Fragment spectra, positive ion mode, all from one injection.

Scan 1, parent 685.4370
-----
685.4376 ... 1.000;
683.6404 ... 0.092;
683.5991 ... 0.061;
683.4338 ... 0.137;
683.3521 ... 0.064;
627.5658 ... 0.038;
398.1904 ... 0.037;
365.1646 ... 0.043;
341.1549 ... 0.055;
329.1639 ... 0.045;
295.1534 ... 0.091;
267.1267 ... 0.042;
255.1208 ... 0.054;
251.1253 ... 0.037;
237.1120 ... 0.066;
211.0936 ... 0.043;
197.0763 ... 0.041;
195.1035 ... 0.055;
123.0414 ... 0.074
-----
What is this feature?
Reads as siloxane background ion. This scan alone may not settle the call. (p = 0.93). tR 753 s.

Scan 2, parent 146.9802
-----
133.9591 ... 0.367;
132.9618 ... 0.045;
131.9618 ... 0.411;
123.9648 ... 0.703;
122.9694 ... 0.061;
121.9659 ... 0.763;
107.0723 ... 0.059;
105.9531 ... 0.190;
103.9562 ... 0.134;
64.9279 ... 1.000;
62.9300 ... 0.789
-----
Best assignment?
Reads as inorganic or metal-containing ion. (p = 0.80). tR 761 s.

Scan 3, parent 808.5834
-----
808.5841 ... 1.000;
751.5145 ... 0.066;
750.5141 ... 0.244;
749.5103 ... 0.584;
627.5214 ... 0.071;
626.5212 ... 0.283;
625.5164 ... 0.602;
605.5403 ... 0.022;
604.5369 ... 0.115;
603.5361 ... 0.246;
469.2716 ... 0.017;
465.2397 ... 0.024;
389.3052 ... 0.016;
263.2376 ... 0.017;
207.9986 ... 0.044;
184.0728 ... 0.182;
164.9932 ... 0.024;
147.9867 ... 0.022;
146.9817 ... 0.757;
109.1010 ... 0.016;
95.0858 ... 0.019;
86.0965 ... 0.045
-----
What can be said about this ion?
Ion C44H84NNaO8P+, likely [M+Na]+ of C44H84NO8P; structure open. Class: Glycerophospholipids. (p = 0.70). tR 787 s.
Annotated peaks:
  808.5841: precursor
  749.5103: C41H75NaO8P+ loss of C3H9N
  603.5361: C39H71O4+
  207.9986: C3H8NNaO6P+
  146.9817: C2H5NaO4P+
  86.0965: C5H12N+

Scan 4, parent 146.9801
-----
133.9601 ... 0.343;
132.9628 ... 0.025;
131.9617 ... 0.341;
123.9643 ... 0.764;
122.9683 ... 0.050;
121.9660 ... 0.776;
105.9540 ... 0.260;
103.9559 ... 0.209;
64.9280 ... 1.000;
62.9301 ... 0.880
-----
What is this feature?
Reads as inorganic or metal-containing ion. (p = 0.80). tR 790 s.

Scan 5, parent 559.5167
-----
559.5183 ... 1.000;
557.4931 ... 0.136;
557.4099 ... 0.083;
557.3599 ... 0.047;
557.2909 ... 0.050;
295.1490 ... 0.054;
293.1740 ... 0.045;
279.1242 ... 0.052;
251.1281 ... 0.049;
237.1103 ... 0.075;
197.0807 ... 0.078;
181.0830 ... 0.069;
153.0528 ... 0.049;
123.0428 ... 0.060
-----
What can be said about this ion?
Tentative composition C34H68N2NaO2+. This ion alone may not settle the call. tR 688 s.

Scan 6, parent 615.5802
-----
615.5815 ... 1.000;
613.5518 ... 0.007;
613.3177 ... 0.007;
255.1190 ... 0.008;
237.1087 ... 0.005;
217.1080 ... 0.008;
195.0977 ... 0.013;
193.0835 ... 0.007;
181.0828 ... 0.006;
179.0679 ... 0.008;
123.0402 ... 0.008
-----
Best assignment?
Ion formula C38H76N2NaO2+; adduct and structure open. This ion alone may not settle the call. tR 743 s.

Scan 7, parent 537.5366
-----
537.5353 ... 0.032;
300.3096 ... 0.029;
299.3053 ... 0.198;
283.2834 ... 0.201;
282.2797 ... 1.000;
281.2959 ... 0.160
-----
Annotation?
Tentatively N-[2-(hexadecanoylamino)ethyl]hexadecanamide, CCCCCCCCCCCCCCCC(=O)NCCNC(=O)CCCCCCCCCCCCCCC or a related isomer (C34H68N2O2, [M+H]+). Class: Fatty Acyls. (p = 0.68). tR 729 s.
Annotated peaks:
  537.5353: precursor
  299.3053: C18H39N2O+
  282.2797: C18H36NO+
  281.2959: C18H37N2+
Chance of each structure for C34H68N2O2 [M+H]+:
  N-[2-(hexadecanoylamino)ethyl]hexadecanamide, CCCCCCCCCCCCCCCC(=O)NCCNC(=O)CCCCCCCCCCCCCCC: 0.68
  other: 0.32

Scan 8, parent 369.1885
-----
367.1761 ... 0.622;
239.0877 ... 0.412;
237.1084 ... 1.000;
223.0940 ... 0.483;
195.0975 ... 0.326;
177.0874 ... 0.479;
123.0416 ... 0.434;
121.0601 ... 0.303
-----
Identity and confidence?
Ion formula C17H30NaO7+; adduct and structure open. This scan alone may not settle the call. tR 700 s.

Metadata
Mass spectrometer: maXis
This injection: a blank or control run
Material: food
Method: C18 RP-UPLC, Bruker maXis Impact QTOF
Extract: ethanol
Study: ONR - Human Diet - QTOF
Tags: food
